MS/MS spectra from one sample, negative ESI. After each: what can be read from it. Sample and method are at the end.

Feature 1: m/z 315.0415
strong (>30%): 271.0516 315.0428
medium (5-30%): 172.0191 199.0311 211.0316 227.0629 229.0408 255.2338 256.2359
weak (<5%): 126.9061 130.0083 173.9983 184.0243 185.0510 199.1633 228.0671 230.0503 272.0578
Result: Precursor loses CO2 to 271.0516. Formula candidates: C10H11N4O6S- (score 0.40, explains 67%). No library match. Retention time: 1.7 min.

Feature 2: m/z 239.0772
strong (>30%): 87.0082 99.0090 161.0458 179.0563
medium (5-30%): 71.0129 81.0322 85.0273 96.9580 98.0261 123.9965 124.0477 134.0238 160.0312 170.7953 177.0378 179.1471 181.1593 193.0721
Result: Precursor loses CH2O2 to 193.0721, C2H4O2 to 179.0563. Formula: undetermined. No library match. Retention time: 1.7 min.

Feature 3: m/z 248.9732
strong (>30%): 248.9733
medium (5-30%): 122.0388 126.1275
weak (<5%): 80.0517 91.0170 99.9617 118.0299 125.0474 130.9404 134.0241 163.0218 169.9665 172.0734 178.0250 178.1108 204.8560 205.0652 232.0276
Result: Formula: undetermined. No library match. Retention time: 1.7 min.

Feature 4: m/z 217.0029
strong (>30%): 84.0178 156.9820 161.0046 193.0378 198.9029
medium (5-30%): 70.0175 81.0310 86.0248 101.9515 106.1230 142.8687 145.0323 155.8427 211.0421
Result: Precursor loses C2H4O2 to 156.9820. Formula: undetermined. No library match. Retention time: 1.7 min.

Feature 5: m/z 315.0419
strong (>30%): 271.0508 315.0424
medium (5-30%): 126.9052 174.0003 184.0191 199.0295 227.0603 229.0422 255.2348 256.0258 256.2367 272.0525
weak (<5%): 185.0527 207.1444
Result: Precursor loses CO2 to 271.0508. Formula candidates: C10H11N4O6S- (score 0.23, explains 66%). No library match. Retention time: 1.7 min.

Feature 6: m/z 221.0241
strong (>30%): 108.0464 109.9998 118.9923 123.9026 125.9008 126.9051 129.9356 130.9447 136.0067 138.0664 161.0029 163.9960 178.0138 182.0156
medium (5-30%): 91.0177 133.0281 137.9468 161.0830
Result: Precursor loses C2H4O2 to 161.0029. Formula: undetermined. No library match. Retention time: 1.7 min.

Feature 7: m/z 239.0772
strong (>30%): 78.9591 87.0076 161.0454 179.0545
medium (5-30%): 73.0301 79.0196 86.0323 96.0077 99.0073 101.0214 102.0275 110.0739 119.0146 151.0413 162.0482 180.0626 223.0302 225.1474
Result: Precursor loses C2H4O2 to 179.0545. Formula: undetermined. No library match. Retention time: 1.7 min.

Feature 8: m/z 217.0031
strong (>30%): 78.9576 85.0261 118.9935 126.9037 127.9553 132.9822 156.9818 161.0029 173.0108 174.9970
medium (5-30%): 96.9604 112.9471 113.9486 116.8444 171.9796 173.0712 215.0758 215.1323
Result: Precursor loses CO2 to 173.0108, CH3NO to 171.9796, C2H4O2 to 156.9818. Formula: undetermined. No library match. Retention time: 1.7 min.

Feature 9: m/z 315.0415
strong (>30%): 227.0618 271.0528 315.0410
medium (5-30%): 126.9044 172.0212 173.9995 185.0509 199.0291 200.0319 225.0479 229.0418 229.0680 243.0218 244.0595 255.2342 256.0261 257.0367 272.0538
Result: Formula candidates: C10H11N4O6S- (score 0.47, explains 78%). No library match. Retention time: 1.7 min.

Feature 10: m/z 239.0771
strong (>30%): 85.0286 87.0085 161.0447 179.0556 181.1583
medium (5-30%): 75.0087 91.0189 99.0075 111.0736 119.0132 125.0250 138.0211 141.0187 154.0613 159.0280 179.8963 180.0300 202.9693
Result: Precursor loses C2H4O2 to 179.0556. Formula: undetermined. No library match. Retention time: 1.8 min.

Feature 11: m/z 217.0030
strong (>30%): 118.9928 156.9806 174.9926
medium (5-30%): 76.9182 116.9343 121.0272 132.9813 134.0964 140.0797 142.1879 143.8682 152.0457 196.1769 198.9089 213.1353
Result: Precursor loses C2H2O to 174.9926, C2H4O2 to 156.9806. Formula candidates: C6H6N2O5P- (score 0.09, explains 41%). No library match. Retention time: 1.8 min.

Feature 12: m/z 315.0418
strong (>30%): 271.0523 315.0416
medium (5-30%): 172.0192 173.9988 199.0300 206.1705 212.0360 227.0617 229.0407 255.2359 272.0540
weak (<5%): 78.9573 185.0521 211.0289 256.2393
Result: Precursor loses CO2 to 271.0523, C3H2O3 to 229.0407. Formula candidates: C10H11N4O6S- (score 0.59, explains 75%). If right, neutral C10H12N4O6S, [M-H]-. Under C10H11N4O6S-: fragment formulas: 271.0523 C9H11N4O4S-, 229.0407 C7H9N4O3S-, 227.0617 C8H11N4O2S-, 173.9988 C4H4N3O3S-, 172.0192 C5H6N3O2S-. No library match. Retention time: 1.8 min.

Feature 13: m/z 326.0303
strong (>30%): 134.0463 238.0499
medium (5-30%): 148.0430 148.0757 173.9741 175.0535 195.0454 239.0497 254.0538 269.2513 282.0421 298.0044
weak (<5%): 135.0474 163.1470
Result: Formula candidates: C12H12N3O4S2- (score 0.09, explains 64%). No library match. Retention time: 1.8 min.

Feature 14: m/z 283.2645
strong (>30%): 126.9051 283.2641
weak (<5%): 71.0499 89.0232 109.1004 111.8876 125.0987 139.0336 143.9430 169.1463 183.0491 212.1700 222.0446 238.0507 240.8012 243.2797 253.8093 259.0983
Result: Formula: undetermined. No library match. Retention time: 1.8 min.

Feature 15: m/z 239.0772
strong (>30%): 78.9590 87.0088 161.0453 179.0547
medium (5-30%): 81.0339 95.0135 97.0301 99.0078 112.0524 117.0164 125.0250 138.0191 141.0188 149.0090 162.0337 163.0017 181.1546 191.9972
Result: Precursor loses C2H4O2 to 179.0547. Formula: undetermined. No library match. Retention time: 1.8 min.

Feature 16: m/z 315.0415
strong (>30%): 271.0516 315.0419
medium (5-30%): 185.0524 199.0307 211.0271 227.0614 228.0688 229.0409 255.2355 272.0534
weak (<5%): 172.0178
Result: Precursor loses CO2 to 271.0516, C3H2O3 to 229.0409. Formula candidates: C10H11N4O6S- (score 0.44, explains 72%). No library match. Retention time: 1.8 min.

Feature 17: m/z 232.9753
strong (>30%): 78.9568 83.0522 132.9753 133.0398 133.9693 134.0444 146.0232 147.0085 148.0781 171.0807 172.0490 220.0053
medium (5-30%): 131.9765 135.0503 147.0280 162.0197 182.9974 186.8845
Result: Formula: undetermined. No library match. Retention time: 1.8 min.

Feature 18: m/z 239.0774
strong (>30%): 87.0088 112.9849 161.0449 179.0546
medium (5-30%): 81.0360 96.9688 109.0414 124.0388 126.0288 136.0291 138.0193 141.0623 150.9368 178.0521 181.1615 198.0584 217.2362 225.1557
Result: Precursor loses C2H4O2 to 179.0546. Formula: undetermined. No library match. Retention time: 1.8 min.

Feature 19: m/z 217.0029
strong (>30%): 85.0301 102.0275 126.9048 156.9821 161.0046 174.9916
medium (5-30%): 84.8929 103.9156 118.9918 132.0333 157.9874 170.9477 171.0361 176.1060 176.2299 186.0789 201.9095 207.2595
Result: Precursor loses C2H2O to 174.9916, C2H4O2 to 156.9821. Formula: undetermined. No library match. Retention time: 1.8 min.

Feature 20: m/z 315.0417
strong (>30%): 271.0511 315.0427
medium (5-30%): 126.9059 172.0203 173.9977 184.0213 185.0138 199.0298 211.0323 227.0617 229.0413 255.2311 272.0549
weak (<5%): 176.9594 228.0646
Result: Precursor loses CO2 to 271.0511, C3H2O3 to 229.0413. Formula candidates: C10H11N4O6S- (score 0.60, explains 76%). If right, neutral C10H12N4O6S, [M-H]-. Under C10H11N4O6S-: fragments: 271.0511 C9H11N4O4S-, 229.0413 C7H9N4O3S-, 227.0617 C8H11N4O2S-, 173.9977 C4H4N3O3S-. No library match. Retention time: 1.8 min.

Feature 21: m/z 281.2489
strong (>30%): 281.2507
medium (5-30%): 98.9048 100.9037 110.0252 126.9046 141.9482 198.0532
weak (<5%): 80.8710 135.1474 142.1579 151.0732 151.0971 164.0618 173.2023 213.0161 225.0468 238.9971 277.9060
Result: Formula: undetermined. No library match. Retention time: 1.8 min.

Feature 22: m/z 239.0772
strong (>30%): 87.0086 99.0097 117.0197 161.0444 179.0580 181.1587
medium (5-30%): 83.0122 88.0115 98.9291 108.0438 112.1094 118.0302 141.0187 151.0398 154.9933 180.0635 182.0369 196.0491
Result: Formula: undetermined. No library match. Retention time: 1.8 min.

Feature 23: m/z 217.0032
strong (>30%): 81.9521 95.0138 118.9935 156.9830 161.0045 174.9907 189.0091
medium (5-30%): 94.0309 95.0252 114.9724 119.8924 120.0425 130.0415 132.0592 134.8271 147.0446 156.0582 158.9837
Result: Precursor loses C2H2O to 174.9907. Formula: undetermined. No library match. Retention time: 1.8 min.

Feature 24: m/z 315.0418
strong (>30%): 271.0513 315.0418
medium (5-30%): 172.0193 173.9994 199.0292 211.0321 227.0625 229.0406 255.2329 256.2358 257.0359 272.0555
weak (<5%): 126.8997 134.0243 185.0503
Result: Precursor loses CO2 to 271.0513, C3H2O3 to 229.0406. Formula candidates: C10H11N4O6S- (score 0.68, explains 77%). If right, neutral C10H12N4O6S, [M-H]-. Under C10H11N4O6S-: fragments: 271.0513 C9H11N4O4S-, 257.0359 C8H9N4O4S-, 229.0406 C7H9N4O3S-, 227.0625 C8H11N4O2S-, 185.0503 C6H9N4OS-, 172.0193 C5H6N3O2S-, 134.0243 C7H4NO2-. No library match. Retention time: 1.8 min.

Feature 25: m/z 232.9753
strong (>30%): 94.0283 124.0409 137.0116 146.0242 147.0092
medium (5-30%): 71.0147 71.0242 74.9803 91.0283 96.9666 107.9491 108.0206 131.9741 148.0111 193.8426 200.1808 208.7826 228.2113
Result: Formula: undetermined. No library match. Retention time: 1.8 min.

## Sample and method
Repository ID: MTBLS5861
